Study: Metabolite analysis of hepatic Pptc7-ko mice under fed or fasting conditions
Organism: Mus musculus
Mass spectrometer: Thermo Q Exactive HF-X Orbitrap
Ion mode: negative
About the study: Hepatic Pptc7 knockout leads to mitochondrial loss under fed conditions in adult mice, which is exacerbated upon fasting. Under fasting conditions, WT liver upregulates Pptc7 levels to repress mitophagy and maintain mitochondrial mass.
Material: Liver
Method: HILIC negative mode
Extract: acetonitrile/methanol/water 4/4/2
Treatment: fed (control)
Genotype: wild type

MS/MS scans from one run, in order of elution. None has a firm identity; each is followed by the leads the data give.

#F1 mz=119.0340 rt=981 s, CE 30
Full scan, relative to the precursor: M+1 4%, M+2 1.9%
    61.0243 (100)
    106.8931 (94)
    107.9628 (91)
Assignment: Tentative composition C4H7O4-. Another ion of the same compound would help confirm this. Much of the strong signal is not assigned to this ion.

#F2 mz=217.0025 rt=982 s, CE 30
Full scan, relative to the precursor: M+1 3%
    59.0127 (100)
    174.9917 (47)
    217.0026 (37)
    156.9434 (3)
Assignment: Mass differences fit C2H2O to 174.9917. Ranked ion formulas (unconfirmed): C4H11O6P2- 0.52. If right, neutral C4H12O6P2, [M-H]-. Assuming C4H11O6P2-: peaks explained: 174.9917 C2H9O5P2-, 59.0127 C2H3O2-. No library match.

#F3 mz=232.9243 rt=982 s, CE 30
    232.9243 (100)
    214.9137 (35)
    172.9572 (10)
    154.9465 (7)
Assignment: Likely inorganic or metal-containing ion.

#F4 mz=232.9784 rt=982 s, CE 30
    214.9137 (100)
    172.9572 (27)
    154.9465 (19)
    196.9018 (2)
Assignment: Likely inorganic or metal-containing ion. The spectrum may be mixed.

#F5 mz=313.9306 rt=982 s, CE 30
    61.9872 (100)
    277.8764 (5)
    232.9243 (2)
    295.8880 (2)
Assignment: Likely inorganic or metal-containing ion.

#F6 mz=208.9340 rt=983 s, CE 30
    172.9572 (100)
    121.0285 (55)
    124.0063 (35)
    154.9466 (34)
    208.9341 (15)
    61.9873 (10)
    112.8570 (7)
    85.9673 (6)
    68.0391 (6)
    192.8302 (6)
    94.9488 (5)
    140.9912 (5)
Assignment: Likely metal adduct ion.

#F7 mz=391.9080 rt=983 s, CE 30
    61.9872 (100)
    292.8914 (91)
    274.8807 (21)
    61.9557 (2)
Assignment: Likely inorganic or metal-containing ion.

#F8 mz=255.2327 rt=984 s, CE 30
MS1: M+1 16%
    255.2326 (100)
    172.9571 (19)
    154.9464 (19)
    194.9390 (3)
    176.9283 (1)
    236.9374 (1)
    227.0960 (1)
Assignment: Tentative composition C16H31O2-.

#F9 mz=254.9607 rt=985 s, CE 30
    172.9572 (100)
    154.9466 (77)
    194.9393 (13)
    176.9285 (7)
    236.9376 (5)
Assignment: Likely inorganic or metal-containing ion. The spectrum may be mixed.

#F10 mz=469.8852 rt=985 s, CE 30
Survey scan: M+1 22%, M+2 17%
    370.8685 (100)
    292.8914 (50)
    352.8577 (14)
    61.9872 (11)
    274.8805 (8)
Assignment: Likely inorganic or metal-containing ion.

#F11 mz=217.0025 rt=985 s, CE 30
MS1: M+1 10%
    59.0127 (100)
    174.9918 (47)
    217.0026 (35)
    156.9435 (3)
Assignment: Mass differences fit C2H2O to 174.9918. Ranked ion formulas (unconfirmed): C4H11O6P2- 0.42. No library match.

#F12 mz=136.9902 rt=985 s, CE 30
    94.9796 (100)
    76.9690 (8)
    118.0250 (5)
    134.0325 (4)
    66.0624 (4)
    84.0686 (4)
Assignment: Tentative composition C3H5O4S-.
Fragment ions: m/z 76.9690 CHO2S- (C2H4O2 lost); m/z 94.9796 CH3O3S- (C2H2O lost)

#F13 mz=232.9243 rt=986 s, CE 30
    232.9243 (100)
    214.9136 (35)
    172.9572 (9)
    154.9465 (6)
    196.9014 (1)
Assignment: Likely inorganic or metal-containing ion.

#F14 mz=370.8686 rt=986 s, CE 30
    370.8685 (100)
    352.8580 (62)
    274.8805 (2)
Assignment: Likely inorganic or metal-containing ion.

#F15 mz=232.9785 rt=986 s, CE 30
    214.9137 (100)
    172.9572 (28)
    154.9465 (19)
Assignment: Likely inorganic or metal-containing ion. The spectrum may be mixed.

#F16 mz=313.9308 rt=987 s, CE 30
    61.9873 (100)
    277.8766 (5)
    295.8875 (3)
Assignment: Likely inorganic or metal-containing ion.

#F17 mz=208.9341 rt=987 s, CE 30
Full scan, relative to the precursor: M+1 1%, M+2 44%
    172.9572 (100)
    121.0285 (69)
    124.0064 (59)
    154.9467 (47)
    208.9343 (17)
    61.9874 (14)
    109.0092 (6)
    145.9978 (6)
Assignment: Likely metal adduct ion.

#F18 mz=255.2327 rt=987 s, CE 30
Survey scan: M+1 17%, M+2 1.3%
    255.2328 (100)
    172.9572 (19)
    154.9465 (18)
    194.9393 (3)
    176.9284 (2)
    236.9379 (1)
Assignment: Tentative composition C16H31O2-.

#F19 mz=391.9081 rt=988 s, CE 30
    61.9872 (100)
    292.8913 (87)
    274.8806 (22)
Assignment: Likely inorganic or metal-containing ion.
